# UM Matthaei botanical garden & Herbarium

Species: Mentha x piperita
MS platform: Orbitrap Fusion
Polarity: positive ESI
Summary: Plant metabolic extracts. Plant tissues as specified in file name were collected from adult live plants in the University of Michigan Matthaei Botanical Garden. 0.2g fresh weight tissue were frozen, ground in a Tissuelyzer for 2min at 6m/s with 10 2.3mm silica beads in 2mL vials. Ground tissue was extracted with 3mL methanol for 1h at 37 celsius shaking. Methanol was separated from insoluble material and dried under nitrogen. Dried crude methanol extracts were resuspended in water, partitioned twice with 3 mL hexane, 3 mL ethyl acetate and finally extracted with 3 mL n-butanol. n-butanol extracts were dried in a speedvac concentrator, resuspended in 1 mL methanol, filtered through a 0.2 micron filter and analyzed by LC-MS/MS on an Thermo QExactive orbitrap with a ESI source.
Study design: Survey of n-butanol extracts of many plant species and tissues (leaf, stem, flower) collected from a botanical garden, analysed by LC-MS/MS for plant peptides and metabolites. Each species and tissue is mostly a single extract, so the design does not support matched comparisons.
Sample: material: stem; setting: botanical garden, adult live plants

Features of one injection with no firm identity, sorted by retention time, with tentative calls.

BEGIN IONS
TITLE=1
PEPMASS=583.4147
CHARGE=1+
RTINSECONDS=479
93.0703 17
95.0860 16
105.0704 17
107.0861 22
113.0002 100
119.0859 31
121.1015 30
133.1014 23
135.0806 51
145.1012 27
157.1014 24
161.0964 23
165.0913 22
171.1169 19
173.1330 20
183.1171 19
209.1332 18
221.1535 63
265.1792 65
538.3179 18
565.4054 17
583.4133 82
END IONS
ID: Likely formula C40H54O3 ([M+H]+, ion C40H55O3+). Likely class: Prenol lipids. A better scan would help confirm this. (p = 0.88).
Candidates for C40H54O3 [M+H]+, with the chance of each: 0.06 CC(C#CC1=C(C)CCCC1(C)C)=CC=CC(C)=CC=CC=C(C)C=CC=C(C)C=CC12OC1(C)CC(O)(O)CC2(C)C | 0.05 Cyclodiadinoxanthin, CC(C#CC1=C(C)CC(O)CC1(C)C)=CC=CC(C)=CC=CC=C(C)C=CC=C(C)C=CC12OC(CC1(C)C)CC2(C)O | 0.04 CC(C=CC=C(C)C=CC1=C(C)CC(O)CC1(C)C)=CC=CC=C(C)C=CC=C(C)C=CC12OC(CC1(C)C)C(=O)C2C | 0.85 not listed
Peaks: 93.0703 = C7H9+ | 95.0860 = C7H11+ | 105.0704 = C8H9+ | 107.0861 = C8H11+ | 119.0859 = C9H11+ | 121.1015 = C9H13+ | 133.1014 = C10H13+ | 135.0806 = C9H11O+ | 145.1012 = C11H13+ | 157.1014 = C12H13+ | 161.0964 = C11H13O+ | 165.0913 = C10H13O2+ | 171.1169 = C13H15+ | 173.1330 = C13H17+ | 183.1171 = C14H15+ | 209.1332 = C16H17+ | 221.1535 = C14H21O2+ | 565.4054 = C40H53O2+ | 583.4133 = C40H55O3+ precursor

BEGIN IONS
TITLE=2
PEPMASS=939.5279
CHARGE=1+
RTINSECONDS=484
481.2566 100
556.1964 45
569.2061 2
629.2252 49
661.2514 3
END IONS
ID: [2M+Na]+ of C27H38O6; best candidate, uncertain: CCCCOCCOCC(O)COc1ccc(C(C)(C)c2ccc(OCC3CO3)cc2)cc1. This ion alone may not settle the call. (p = 0.54).
Peaks: 481.2566 = C27H38NaO6+ | 556.1964 = C29H32O11+•

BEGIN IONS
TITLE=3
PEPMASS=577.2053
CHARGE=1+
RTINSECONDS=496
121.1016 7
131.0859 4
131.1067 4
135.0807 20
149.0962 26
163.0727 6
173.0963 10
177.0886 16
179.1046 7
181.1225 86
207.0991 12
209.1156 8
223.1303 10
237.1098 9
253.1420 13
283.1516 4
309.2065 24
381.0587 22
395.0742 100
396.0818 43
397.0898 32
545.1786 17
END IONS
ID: Likely formula C30H34O10 ([M+Na]+, ion C30H34NaO10+). (p = 0.78).
Peaks: 121.1016 = C9H13+ | 131.1067 = C7H15O2+ | 135.0807 = C9H11O+ | 149.0962 = C10H13O+ | 163.0727 = C8H12NaO2+ | 173.0963 = C12H13O+ | 177.0886 = C9H14NaO2+ | 179.1046 = C9H16NaO2+ | 181.1225 = C11H17O2+ | 207.0991 = C10H16NaO3+ | 209.1156 = C10H18NaO3+ | 223.1303 = C11H20NaO3+ | 237.1098 = C11H18NaO4+ | 253.1420 = C12H22NaO4+ | 283.1516 = C13H24NaO5+ | 309.2065 = C18H29O4+ | 381.0587 = C18H14NaO8+ | 395.0742 = C19H16NaO8+ | 396.0818 = C19H17NaO8+• | 397.0898 = C19H18NaO8+ | 545.1786 = C29H30NaO9+
